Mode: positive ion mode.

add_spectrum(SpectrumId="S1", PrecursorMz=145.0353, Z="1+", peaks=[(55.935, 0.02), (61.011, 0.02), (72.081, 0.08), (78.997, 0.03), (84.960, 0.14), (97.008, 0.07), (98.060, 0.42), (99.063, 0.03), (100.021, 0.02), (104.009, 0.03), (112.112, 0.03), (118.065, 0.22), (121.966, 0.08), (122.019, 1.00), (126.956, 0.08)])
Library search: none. Formula: undetermined. RT 1.0 min.

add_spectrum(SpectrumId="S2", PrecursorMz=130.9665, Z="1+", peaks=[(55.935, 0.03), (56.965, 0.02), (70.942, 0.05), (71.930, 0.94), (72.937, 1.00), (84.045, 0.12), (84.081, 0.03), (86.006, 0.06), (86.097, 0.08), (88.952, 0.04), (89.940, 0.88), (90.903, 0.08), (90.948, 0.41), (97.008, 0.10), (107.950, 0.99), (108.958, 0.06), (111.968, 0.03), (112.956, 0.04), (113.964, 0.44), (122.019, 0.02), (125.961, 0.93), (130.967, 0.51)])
Likely inorganic or metal-containing ion. RT 1.1 min.

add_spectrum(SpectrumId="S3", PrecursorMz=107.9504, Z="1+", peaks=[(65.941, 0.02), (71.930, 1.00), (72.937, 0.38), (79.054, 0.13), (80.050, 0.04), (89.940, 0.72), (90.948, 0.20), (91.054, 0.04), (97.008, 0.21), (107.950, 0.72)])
Likely inorganic or metal-containing ion. RT 1.1 min.

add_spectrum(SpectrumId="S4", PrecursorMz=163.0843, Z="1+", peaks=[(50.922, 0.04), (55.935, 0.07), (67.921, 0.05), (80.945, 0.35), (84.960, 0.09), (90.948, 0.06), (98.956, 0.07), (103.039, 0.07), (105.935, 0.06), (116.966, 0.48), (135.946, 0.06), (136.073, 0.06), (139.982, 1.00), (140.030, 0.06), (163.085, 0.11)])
Likely inorganic or metal-containing ion. This scan alone may not settle the call. RT 1.1 min.

add_spectrum(SpectrumId="S5", PrecursorMz=194.1176, Z="1+", peaks=[(58.066, 0.19, "C3H8N+ (C8H8O2 lost)"), (107.049, 0.04, "C7H7O+ (C4H9NO lost)"), (135.044, 0.67, "C8H7O2+ (C3H9N lost)"), (136.048, 0.02), (170.914, 0.07), (188.925, 0.12), (194.118, 1.00, "precursor")])
Tentatively (4-carboxyphenyl)methyl-trimethylazanium, C[N+](C)(C)Cc1ccc(C(=O)O)cc1 or a related isomer (C11H16NO2, [M]+). Likely class: Benzene and substituted derivatives. RT 1.1 min.
Chance of each structure for C11H16NO2 [M]+: (4-carboxyphenyl)methyl-trimethylazanium, C[N+](C)(C)Cc1ccc(C(=O)O)cc1, p=0.39; (3-carboxyphenyl)methyl-trimethylazanium, C[N+](C)(C)Cc1cccc(C(=O)O)c1, p=0.03; other, p=0.58

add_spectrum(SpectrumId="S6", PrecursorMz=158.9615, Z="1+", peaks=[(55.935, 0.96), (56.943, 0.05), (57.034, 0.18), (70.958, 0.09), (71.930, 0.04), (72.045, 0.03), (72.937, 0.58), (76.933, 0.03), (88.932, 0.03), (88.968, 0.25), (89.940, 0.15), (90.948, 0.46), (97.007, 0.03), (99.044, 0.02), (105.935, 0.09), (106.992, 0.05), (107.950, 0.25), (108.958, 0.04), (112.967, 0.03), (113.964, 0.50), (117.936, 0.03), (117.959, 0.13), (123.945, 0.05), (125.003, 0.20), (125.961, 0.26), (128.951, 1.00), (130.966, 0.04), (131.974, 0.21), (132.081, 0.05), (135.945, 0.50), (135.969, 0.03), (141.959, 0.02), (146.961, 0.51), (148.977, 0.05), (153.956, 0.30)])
Likely inorganic or metal-containing ion. RT 1.1 min.

add_spectrum(SpectrumId="S7", PrecursorMz=152.1071, Z="1+", peaks=[(67.055, 0.06, "C5H7+ (C4H7NO lost)"), (70.942, 0.28), (70.958, 0.05), (96.081, 0.08, "C6H10N+ (C3H4O lost)"), (107.050, 0.07, "C7H7O+ (C2H7N lost)"), (107.085, 0.08, "C8H11+ (CH3NO lost)"), (109.101, 0.04, "C8H13+ (HNCO lost)"), (110.035, 0.10), (111.081, 0.16, "C7H11O+ (C2H3N lost)"), (111.968, 0.32), (124.076, 0.25, "C7H10NO+ (C2H4 lost)"), (124.112, 0.27, "C8H14N+ (CO lost)"), (129.979, 0.06), (133.927, 0.05), (134.097, 0.08, "C9H12N+ (H2O lost)"), (135.030, 0.07), (135.081, 0.05, "C9H11O+ (NH3 lost)"), (152.107, 1.00, "precursor")])
Ion formula probably C9H14NO+. This scan alone may not settle the call. RT 1.2 min.

add_spectrum(SpectrumId="S8", PrecursorMz=204.0691, Z="1+", peaks=[(58.066, 0.03), (72.081, 0.07, "C4H10N+ (C4H4O3S lost)"), (82.065, 0.06, "C5H8N+ (C3H6O3S lost)"), (84.044, 0.02), (84.081, 0.12, "C5H10N+ (C3H4O3S lost)"), (85.029, 0.04, "C4H5O2+ (C4H9NOS lost)"), (86.990, 0.03), (100.076, 0.12, "C5H10NO+ (C3H4O2S lost)"), (112.076, 0.10, "C6H10NO+ (C2H4O2S lost)"), (112.112, 1.00, "C7H14N+ (CO3S lost)"), (113.115, 0.11), (126.055, 0.07, "C6H8NO2+ (C2H6OS lost)"), (129.139, 0.99), (130.143, 0.14), (132.102, 0.03), (138.055, 0.17, "C7H8NO2+ (CH6OS lost)"), (140.053, 0.03), (141.037, 0.04), (144.066, 0.04), (186.058, 0.07, "C8H12NO2S+ (H2O lost)"), (204.069, 0.06, "precursor")])
Ion formula probably C8H14NO3S+. RT 1.2 min.

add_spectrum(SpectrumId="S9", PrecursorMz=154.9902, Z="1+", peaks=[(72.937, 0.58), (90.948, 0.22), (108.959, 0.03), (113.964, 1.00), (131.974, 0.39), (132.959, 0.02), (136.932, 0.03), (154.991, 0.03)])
Likely inorganic or metal-containing ion. RT 1.2 min.

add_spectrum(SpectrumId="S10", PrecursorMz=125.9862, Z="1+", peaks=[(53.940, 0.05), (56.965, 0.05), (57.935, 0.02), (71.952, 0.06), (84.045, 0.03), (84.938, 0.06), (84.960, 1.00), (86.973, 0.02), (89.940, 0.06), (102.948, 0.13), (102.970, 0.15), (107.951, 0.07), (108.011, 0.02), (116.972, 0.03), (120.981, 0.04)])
Likely inorganic or metal-containing ion. RT 1.2 min.

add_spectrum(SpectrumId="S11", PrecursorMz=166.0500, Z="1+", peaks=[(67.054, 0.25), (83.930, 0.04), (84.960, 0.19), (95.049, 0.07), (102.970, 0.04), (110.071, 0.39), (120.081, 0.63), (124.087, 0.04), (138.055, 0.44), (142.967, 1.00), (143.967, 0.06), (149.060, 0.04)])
Ion formula C8H8NO3+; adduct and structure open. This scan alone may not settle the call. Much of the strong signal is not assigned to this ion. RT 1.3 min.

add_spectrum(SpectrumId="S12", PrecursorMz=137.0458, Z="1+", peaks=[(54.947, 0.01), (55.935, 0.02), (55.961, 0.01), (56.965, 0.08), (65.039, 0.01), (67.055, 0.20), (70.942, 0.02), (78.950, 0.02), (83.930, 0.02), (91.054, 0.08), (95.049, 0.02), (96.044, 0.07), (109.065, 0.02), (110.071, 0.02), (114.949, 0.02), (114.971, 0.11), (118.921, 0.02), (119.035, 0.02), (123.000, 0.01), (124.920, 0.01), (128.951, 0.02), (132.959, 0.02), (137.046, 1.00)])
Ion formula probably C5H5N4O+. RT 1.3 min.

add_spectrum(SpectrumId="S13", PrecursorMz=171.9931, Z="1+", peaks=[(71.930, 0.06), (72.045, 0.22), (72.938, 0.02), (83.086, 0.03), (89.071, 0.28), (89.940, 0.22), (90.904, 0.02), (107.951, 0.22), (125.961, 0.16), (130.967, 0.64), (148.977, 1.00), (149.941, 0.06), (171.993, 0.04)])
Likely inorganic or metal-containing ion. RT 1.3 min.

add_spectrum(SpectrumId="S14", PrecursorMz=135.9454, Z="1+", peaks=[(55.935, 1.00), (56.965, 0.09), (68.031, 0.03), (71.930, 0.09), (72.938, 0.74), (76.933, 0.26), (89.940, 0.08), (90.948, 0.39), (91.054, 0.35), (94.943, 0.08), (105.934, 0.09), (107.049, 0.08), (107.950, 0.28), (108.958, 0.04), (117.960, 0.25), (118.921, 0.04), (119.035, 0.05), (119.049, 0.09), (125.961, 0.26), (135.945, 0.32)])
Likely inorganic or metal-containing ion. RT 1.3 min.

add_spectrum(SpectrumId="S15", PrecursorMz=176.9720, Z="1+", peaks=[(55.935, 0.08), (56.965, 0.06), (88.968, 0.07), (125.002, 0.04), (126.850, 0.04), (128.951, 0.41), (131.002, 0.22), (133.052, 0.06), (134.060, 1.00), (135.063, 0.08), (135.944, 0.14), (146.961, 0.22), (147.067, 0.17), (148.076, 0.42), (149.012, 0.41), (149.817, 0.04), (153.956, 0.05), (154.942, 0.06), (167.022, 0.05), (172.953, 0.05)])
Likely inorganic or metal-containing ion. This scan alone may not settle the call. RT 1.3 min.

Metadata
Sample origin: Mus musculus
MS platform: Q Exactive
Preparation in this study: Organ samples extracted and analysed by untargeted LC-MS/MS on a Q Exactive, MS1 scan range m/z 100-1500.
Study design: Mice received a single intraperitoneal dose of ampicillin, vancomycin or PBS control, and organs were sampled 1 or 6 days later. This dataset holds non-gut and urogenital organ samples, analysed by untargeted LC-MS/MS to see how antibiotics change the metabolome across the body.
Sample: material: spleen; sex: female
Data set: ABX 3D Mouse Plates 22-28
Keywords: 3DMouse
Repository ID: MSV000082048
